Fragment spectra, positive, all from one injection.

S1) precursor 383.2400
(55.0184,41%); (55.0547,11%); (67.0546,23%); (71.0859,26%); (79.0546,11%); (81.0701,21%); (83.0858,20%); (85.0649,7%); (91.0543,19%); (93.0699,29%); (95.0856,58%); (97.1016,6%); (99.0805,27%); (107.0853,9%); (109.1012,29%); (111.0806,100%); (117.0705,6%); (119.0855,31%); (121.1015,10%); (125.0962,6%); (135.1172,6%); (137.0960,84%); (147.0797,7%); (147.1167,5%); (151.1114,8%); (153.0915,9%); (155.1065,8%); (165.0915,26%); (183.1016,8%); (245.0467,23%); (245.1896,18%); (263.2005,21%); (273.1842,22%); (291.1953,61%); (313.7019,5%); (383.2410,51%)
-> Small ions: 137.0960 C9H13O+, 119.0855 C9H11+, 111.0806 C7H11O+, 109.1012 C8H13+, 99.0805 C6H11O+, 95.0856 C7H11+, 93.0699 C7H9+, 55.0184 C3H3O+. Formula: undetermined. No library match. RT 284 s.

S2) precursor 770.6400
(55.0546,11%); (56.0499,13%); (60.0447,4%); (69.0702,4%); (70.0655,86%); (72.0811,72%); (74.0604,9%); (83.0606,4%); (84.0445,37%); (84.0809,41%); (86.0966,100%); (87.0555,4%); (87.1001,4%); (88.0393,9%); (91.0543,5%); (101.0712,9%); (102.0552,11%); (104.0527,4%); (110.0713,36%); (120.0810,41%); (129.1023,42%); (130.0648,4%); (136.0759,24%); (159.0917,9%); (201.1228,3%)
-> Small ions: 129.1023 C6H13N2O+, 120.0810 C8H10N+, 110.0713 C5H8N3+, 86.0966 C5H12N+, 84.0809 C5H10N+, 84.0445 C4H6NO+, 72.0811 C4H10N+, 70.0655 C4H8N+. Often a marker: 120.0810 (phenylalanine immonium), 110.0713 (histidine immonium), 86.0966 (leucine or isoleucine immonium); isomers are possible. Formula: undetermined. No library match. RT 289 s.

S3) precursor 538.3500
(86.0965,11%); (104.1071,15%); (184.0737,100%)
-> Main product ions: 184.0737 C5H15NO4P+, 104.1071 C5H14NO+. Likely the lipid LPC 18:1;O (C26H52NO8P, [M+H]+). Estimated probability 0.90. RT 328 s.

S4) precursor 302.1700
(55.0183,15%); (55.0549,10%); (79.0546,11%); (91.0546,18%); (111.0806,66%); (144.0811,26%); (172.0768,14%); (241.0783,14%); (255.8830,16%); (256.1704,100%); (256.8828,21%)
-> Small ions: 144.0811 C10H10N+, 111.0806 C7H11O+, 91.0546 C7H7+, 79.0546 C6H7+, 55.0549 C4H7+, 55.0183 C3H3O+. Often a marker: 91.0546 (benzyl or tropylium); isomers are possible. Formula: undetermined. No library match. RT 329 s.

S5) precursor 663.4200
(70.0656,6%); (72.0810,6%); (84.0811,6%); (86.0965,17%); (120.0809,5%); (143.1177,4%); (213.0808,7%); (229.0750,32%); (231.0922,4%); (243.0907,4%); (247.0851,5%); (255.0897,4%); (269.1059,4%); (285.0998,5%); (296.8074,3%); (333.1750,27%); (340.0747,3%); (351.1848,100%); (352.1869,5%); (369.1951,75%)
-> Small ions: 120.0809 C8H10N+, 86.0965 C5H12N+, 84.0811 C5H10N+, 72.0810 C4H10N+, 70.0656 C4H8N+. Often a marker: 86.0965 (leucine or isoleucine immonium); isomers are possible. Formula: undetermined. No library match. RT 333 s.

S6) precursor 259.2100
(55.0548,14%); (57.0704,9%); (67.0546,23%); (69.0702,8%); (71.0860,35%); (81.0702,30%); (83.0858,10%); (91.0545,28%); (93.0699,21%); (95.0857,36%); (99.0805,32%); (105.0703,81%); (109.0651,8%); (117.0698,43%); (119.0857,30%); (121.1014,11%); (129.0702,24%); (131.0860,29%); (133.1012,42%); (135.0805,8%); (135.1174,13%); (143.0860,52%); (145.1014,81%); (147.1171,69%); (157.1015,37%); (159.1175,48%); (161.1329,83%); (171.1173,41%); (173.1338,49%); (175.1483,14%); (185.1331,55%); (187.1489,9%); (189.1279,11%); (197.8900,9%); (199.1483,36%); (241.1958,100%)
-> Small ions: 99.0805 C6H11O+, 83.0858 C6H11+, 71.0860 C5H11+, 69.0702 C5H9+, 57.0704 C4H9+, 55.0548 C4H7+. Formula: undetermined. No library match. RT 334 s.

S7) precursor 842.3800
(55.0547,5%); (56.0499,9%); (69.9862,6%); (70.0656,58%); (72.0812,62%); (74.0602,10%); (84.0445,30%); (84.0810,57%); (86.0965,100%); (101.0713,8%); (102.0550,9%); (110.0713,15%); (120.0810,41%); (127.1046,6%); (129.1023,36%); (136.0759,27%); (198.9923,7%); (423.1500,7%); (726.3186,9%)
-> Small ions: 136.0759 C8H10NO+, 129.1023 C6H13N2O+, 120.0810 C8H10N+, 86.0965 C5H12N+, 84.0810 C5H10N+, 84.0445 C4H6NO+, 72.0812 C4H10N+, 70.0656 C4H8N+. Often a marker: 136.0759 (tyrosine immonium), 120.0810 (phenylalanine immonium), 86.0965 (leucine or isoleucine immonium); isomers are possible. Formula: undetermined. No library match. RT 345 s.

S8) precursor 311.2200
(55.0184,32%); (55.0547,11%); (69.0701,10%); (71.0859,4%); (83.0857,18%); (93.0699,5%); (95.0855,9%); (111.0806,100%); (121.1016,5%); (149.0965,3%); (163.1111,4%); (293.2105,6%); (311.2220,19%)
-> Small ions: 111.0806 C7H11O+, 95.0855 C7H11+, 93.0699 C7H9+, 83.0857 C6H11+, 69.0701 C5H9+, 55.0547 C4H7+, 55.0184 C3H3O+. Formula: undetermined. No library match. RT 346 s.

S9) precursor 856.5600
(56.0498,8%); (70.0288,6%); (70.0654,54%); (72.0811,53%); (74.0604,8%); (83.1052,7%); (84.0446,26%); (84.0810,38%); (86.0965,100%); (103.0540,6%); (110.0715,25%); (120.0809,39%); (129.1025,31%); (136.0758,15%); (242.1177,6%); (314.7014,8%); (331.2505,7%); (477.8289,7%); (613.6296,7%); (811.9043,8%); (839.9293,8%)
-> Small ions: 129.1025 C6H13N2O+, 120.0809 C8H10N+, 110.0715 C5H8N3+, 86.0965 C5H12N+, 84.0810 C5H10N+, 84.0446 C4H6NO+, 72.0811 C4H10N+, 70.0654 C4H8N+. Often a marker: 120.0809 (phenylalanine immonium), 110.0715 (histidine immonium), 86.0965 (leucine or isoleucine immonium); isomers are possible. Formula: undetermined. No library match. RT 347 s.

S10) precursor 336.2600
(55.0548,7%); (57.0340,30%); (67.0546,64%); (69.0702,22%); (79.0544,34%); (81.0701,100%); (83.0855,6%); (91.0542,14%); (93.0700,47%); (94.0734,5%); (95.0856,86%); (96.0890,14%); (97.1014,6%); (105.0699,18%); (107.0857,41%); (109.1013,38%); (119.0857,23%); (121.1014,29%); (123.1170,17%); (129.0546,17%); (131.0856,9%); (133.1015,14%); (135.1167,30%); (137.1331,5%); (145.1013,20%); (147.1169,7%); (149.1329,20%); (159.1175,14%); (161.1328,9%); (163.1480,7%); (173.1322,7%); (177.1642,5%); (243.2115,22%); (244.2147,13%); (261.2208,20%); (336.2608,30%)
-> Tentatively the lipid MG 18:3 (C21H36O4, [M+H-H2O]+). The selected precursor is its M+1 isotope peak. Estimated probability 0.51. RT 350 s.

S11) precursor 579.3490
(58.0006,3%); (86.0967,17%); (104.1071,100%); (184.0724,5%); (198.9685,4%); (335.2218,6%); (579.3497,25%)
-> Small ions: 104.1071 C5H14NO+, 86.0967 C5H12N+. Often a marker: 104.1071 (choline); isomers are possible. Formula: undetermined. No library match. RT 372 s.

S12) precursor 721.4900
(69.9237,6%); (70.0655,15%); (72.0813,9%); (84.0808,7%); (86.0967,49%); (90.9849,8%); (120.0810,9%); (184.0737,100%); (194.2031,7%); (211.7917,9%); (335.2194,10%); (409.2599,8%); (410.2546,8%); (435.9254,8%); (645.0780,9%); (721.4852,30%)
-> Small ions: 120.0810 C8H10N+, 86.0967 C5H12N+, 84.0808 C5H10N+, 72.0813 C4H10N+, 70.0655 C4H8N+. Often a marker: 70.0655 (proline immonium); isomers are possible. Formula: undetermined. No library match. RT 386 s.

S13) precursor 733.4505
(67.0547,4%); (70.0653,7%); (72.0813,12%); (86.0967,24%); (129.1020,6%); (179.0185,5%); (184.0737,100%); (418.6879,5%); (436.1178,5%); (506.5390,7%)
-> Small ions: 86.0967 C5H12N+, 72.0813 C4H10N+, 70.0653 C4H8N+. Formula: undetermined. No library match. RT 394 s.

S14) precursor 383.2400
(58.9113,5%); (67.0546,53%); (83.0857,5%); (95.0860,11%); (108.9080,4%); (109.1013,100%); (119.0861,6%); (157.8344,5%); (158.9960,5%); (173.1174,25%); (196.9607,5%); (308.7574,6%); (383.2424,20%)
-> Small ions: 173.1174 C9H17O3+, 119.0861 C9H11+, 109.1013 C8H13+, 95.0860 C7H11+, 67.0546 C5H7+. Ranked ion formulas (unconfirmed): C19H36NaO6+ 0.18. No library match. RT 396 s.

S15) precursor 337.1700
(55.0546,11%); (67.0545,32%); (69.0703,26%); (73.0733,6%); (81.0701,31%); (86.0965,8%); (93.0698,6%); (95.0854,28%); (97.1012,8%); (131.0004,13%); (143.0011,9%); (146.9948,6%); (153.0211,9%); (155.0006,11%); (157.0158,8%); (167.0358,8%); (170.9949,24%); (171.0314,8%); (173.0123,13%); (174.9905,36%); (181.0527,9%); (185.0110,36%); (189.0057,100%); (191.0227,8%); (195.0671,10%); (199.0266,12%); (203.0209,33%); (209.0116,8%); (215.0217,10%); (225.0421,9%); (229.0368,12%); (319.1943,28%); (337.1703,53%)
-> Small ions: 97.1012 C7H13+, 95.0854 C7H11+, 93.0698 C7H9+, 86.0965 C5H12N+, 81.0701 C6H9+, 69.0703 C5H9+, 67.0545 C5H7+, 55.0546 C4H7+. Formula: undetermined. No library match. RT 397 s.

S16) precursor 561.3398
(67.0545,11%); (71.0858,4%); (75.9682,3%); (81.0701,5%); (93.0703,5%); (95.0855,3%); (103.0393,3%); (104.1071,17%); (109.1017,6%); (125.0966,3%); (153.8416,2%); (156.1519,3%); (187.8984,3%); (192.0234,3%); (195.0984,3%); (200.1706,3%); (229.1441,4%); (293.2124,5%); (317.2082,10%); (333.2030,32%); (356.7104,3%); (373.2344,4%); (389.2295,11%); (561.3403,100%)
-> Small ions: 125.0966 C8H13O+, 109.1017 C8H13+, 104.1071 C5H14NO+, 103.0393 C4H7O3+, 93.0703 C7H9+, 81.0701 C6H9+, 71.0858 C5H11+, 67.0545 C5H7+. Often a marker: 104.1071 (choline); isomers are possible. Formula: undetermined. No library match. RT 411 s.

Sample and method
Organism: Mus musculus
MS platform: Q Exactive
Run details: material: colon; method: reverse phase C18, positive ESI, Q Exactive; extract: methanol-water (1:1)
Dataset: ABX 3D Mouse Plates 1-16
MassIVE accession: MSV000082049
